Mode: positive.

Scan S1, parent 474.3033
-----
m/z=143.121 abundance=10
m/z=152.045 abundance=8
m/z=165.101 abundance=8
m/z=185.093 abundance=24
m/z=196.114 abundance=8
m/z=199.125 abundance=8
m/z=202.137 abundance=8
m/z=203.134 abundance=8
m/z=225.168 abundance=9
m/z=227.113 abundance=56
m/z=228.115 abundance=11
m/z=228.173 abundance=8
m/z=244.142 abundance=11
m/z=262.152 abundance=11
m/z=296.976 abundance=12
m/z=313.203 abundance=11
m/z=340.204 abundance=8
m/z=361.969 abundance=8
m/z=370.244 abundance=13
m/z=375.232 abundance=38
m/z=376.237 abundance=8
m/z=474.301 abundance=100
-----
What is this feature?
Fragments with one fitting formula: 152.045 C6H6N3O2+. It comes off at 79 s.

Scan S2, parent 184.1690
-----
m/z=84.082 abundance=15
m/z=95.066 abundance=9
m/z=96.093 abundance=7
m/z=100.986 abundance=6
m/z=102.091 abundance=100 assignment=C5H12NO+ (loss of C6H10)
m/z=103.094 abundance=13
m/z=122.994 abundance=5
m/z=144.084 abundance=5
m/z=184.170 abundance=5 assignment=C11H22NO+ (precursor)
-----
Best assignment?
Likely formula C11H21NO ([M+H]+, ion C11H22NO+). This scan alone may not settle the call. Estimated probability 0.83. It comes off at 36 s.

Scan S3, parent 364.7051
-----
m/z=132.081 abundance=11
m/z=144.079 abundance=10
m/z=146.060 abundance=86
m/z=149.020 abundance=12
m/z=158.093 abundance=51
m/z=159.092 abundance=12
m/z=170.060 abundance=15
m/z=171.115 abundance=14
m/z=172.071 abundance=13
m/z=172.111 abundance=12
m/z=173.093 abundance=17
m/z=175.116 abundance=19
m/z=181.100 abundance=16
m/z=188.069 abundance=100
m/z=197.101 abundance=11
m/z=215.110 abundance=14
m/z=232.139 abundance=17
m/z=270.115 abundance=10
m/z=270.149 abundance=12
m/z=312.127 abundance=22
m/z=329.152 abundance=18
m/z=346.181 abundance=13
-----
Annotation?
Fragments with one fitting formula: 159.092 C10H11N2+, 132.081 C9H10N+. It comes off at 51 s.

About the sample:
Sample origin: Mus musculus
MS platform: impact
Study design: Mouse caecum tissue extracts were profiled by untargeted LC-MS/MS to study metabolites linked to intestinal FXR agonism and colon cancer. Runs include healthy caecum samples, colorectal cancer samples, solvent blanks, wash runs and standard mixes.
Health: colorectal cancer
Extract: methanol-water (1:1)
Material: caecum tissue
Method: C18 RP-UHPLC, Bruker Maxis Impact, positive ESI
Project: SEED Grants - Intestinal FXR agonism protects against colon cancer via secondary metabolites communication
